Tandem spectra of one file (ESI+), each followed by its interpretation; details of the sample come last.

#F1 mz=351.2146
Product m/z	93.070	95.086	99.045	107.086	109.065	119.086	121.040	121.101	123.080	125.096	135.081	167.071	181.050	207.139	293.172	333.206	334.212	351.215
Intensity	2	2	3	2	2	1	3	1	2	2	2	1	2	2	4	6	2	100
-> Ion C18H32NaO5+, likely [M+Na]+ of C18H32O5; structure open. This scan alone may not settle the call. Observed at 3.0 min.
Peak assignments: m/z 351.215 C18H32NaO5+ precursor | m/z 293.172 C15H26NaO4+ | m/z 167.071 C9H11O3+ | m/z 135.081 C9H11O+ | m/z 125.096 C8H13O+ | m/z 123.080 C8H11O+ | m/z 121.101 C9H13+ | m/z 119.086 C9H11+ | m/z 109.065 C7H9O+ | m/z 107.086 C8H11+ | m/z 99.045 C5H7O2+ | m/z 95.086 C7H11+ | m/z 93.070 C7H9+

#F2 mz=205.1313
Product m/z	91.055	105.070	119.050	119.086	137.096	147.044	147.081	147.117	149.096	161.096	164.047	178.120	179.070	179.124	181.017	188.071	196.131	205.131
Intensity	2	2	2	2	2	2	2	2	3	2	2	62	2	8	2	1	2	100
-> Tentative composition C10H18N2NaO+. Observed at 3.0 min.
Peak assignments: m/z 205.131 C10H18N2NaO+ precursor | m/z 178.120 C9H17NNaO+ | m/z 149.096 C10H13O+

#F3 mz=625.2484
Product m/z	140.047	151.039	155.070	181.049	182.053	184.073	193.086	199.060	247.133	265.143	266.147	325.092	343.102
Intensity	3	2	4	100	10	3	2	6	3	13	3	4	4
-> Tentatively COc1cc(C(=O)OCC2OC(OC3CC4(C)COC(C)(C3)C4(O)C=CC(C)=CC(=O)O)C(O)C(O)C2O)cc(OC)c1O or a related isomer (C30H40O14, [M+H]+). Likely class: Tannins. Observed at 3.0 min.
Peak assignments: m/z 343.102 C15H19O9+ | m/z 265.143 C15H21O4+ | m/z 199.060 C9H11O5+ | m/z 181.049 C9H9O4+
Structure candidates for C30H40O14 [M+H]+, most likely first: COc1cc(C(=O)OCC2OC(OC3CC4(C)COC(C)(C3)C4(O)C=CC(C)=CC(=O)O)C(O)C(O)C2O)cc(OC)c1O, p=0.64 | none of these, p=0.36

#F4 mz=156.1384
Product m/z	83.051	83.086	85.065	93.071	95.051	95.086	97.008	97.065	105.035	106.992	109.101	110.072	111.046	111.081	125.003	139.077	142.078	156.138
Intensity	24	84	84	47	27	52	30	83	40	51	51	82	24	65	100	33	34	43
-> Composition C9H18NO+; not identified further. Observed at 3.0 min.

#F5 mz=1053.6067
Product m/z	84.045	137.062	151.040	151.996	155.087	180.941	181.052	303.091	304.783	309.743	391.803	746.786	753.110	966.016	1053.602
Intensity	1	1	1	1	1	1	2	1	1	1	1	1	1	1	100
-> Tentative composition C46H94NaO24+. Another ion of the same compound would help confirm this. Observed at 3.0 min.

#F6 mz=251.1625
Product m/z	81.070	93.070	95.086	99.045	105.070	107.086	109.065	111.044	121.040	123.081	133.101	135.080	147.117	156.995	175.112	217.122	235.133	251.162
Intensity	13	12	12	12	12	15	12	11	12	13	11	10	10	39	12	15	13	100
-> Low-mass fragments fit 147.117 C11H15+, 135.080 C9H11O+, 133.101 C10H13+, 123.081 C8H11O+, 111.044 C6H7O2+, 109.065 C7H9O+, 107.086 C8H11+, 99.045 C5H7O2+, 95.086 C7H11+, 81.070 C6H9+. Formula: undetermined. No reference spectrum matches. Observed at 3.0 min.

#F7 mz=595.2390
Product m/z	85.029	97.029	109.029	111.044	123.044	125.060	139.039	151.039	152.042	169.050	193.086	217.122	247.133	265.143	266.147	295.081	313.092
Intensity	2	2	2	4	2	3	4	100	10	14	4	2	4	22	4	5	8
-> Tentative composition C29H39O13+. Observed at 3.0 min.
Peak assignments: m/z 313.092 C14H17O8+ | m/z 295.081 C14H15O7+ | m/z 265.143 C15H21O4+ | m/z 169.050 C8H9O4+ | m/z 151.039 C8H7O3+

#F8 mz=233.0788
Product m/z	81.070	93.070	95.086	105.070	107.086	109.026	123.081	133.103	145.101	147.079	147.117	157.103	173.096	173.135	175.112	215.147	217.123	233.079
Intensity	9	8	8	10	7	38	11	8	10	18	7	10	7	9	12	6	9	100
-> Tentative composition C11H14NaO4+. This scan alone may not settle the call. Observed at 3.1 min.
Peak assignments: m/z 233.079 C11H14NaO4+ precursor | m/z 147.079 C8H12NaO+ | m/z 123.081 C8H11O+ | m/z 109.026 C4H6NaO2+ | m/z 107.086 C8H11+ | m/z 105.070 C8H9+ | m/z 95.086 C7H11+ | m/z 93.070 C7H9+ | m/z 81.070 C6H9+

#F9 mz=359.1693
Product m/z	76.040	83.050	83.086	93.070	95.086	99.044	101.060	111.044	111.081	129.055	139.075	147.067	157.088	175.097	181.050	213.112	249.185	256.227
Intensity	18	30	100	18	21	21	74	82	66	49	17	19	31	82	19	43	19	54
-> Losses from the precursor: C6H10O4 to 213.112. Low-mass fragments fit 129.055 C6H9O3+, 111.081 C7H11O+, 111.044 C6H7O2+, 101.060 C5H9O2+, 99.044 C5H7O2+, 95.086 C7H11+, 93.070 C7H9+, 83.086 C6H11+, 83.050 C5H7O+, 76.040 C2H6NO2+. Formula: undetermined. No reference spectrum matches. Observed at 3.1 min.

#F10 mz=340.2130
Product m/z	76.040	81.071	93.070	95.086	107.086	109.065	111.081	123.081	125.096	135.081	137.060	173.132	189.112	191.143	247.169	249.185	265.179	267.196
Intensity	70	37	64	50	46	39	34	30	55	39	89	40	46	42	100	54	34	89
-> Tentative composition C18H30NO5+. Observed at 3.1 min.
Peak assignments: m/z 267.196 C16H27O3+ | m/z 265.179 C16H25O3+ | m/z 249.185 C16H25O2+ | m/z 247.169 C16H23O2+ | m/z 191.143 C13H19O+ | m/z 189.112 C9H17O4+ | m/z 173.132 C13H17+ | m/z 137.060 C8H9O2+ | m/z 135.081 C9H11O+ | m/z 125.096 C8H13O+ | m/z 123.081 C8H11O+ | m/z 111.081 C7H11O+ | m/z 109.065 C7H9O+ | m/z 107.086 C8H11+ | m/z 95.086 C7H11+ | m/z 93.070 C7H9+ | m/z 81.071 C6H9+ | m/z 76.040 C2H6NO2+

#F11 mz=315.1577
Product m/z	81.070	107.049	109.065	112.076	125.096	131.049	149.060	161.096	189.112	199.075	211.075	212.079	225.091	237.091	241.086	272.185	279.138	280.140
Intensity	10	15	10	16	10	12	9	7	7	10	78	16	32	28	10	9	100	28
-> Tentatively Oc1ccc2cc1Oc1ccc(cc1)CCC(O)CC(O)CC2 or a related isomer (C19H22O4, [M+H]+). Observed at 3.1 min.
Peak assignments: m/z 279.138 C19H19O2+ | m/z 241.086 C15H13O3+ | m/z 237.091 C16H13O2+ | m/z 225.091 C15H13O2+ | m/z 211.075 C14H11O2+ | m/z 199.075 C13H11O2+ | m/z 189.112 C9H17O4+ | m/z 161.096 C11H13O+ | m/z 149.060 C9H9O2+ | m/z 131.049 C9H7O+ | m/z 125.096 C8H13O+ | m/z 109.065 C7H9O+ | m/z 107.049 C7H7O+ | m/z 81.070 C6H9+
Structure candidates for C19H22O4 [M+H]+, most likely first: Oc1ccc2cc1Oc1ccc(cc1)CCC(O)CC(O)CC2, p=0.16 | Oc1ccc2cc1Oc1ccc(cc1)CCCCC(O)C(O)C2 (in silico), p=0.04 | Oc1ccc2cc1Oc1ccc(cc1)C(O)CCCC(O)CC2, p=0.04 | Oc1ccc2cc1Oc1ccc(cc1)C(O)CC(O)CCCC2, p=0.03 | none of these, p=0.73

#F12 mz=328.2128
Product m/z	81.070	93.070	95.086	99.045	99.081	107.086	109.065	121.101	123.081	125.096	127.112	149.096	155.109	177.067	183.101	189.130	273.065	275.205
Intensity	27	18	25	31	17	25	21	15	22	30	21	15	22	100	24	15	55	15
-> Tentative composition C17H30NO5+. Another ion of the same compound would help confirm this. Observed at 3.1 min.
Peak assignments: m/z 183.101 C10H15O3+ | m/z 149.096 C10H13O+ | m/z 127.112 C8H15O+ | m/z 125.096 C8H13O+ | m/z 123.081 C8H11O+ | m/z 121.101 C9H13+ | m/z 109.065 C7H9O+ | m/z 107.086 C8H11+ | m/z 99.081 C6H11O+ | m/z 99.045 C5H7O2+ | m/z 95.086 C7H11+ | m/z 93.070 C7H9+ | m/z 81.070 C6H9+

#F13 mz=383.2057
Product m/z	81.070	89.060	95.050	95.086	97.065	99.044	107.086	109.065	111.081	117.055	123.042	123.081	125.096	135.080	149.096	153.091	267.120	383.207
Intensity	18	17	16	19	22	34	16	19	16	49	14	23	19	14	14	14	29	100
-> Tentative composition C20H31O7+. Another ion of the same compound would help confirm this. Observed at 3.1 min.
Peak assignments: m/z 383.207 C20H31O7+ precursor | m/z 153.091 C9H13O2+ | m/z 149.096 C10H13O+ | m/z 135.080 C9H11O+ | m/z 125.096 C8H13O+ | m/z 123.081 C8H11O+ | m/z 117.055 C5H9O3+ | m/z 111.081 C7H11O+ | m/z 109.065 C7H9O+ | m/z 107.086 C8H11+ | m/z 99.044 C5H7O2+ | m/z 97.065 C6H9O+ | m/z 95.086 C7H11+ | m/z 95.050 C6H7O+ | m/z 89.060 C4H9O2+ | m/z 81.070 C6H9+

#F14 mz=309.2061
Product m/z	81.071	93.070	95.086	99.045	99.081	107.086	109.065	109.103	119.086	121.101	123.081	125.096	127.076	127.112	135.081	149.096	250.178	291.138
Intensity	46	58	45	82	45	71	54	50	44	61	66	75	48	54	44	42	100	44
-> Composition C18H29O4+; not identified further. Observed at 3.2 min.
Peak assignments: m/z 149.096 C10H13O+ | m/z 135.081 C9H11O+ | m/z 127.112 C8H15O+ | m/z 127.076 C7H11O2+ | m/z 125.096 C8H13O+ | m/z 123.081 C8H11O+ | m/z 121.101 C9H13+ | m/z 119.086 C9H11+ | m/z 109.065 C7H9O+ | m/z 107.086 C8H11+ | m/z 99.081 C6H11O+ | m/z 99.045 C5H7O2+ | m/z 95.086 C7H11+ | m/z 93.070 C7H9+ | m/z 81.071 C6H9+

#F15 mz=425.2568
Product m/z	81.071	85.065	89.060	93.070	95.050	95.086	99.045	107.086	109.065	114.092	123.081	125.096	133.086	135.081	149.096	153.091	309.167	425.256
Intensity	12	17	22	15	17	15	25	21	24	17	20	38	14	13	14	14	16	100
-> Low-mass fragments fit 149.096 C10H13O+, 135.081 C9H11O+, 133.086 C6H13O3+, 125.096 C8H13O+, 123.081 C8H11O+, 114.092 C6H12NO+, 109.065 C7H9O+, 107.086 C8H11+, 99.045 C5H7O2+, 95.086 C7H11+, 95.050 C6H7O+, 93.070 C7H9+, 89.060 C4H9O2+, 85.065 C5H9O+, 81.071 C6H9+. Formula: undetermined. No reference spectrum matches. Observed at 3.2 min.

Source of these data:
Listed for the study as a whole: Homo sapiens, environmental samples
MS platform: Orbitrap (Q-Exactive)
Study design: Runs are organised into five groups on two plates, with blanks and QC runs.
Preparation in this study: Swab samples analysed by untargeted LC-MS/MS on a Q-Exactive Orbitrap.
Run details: material: swab
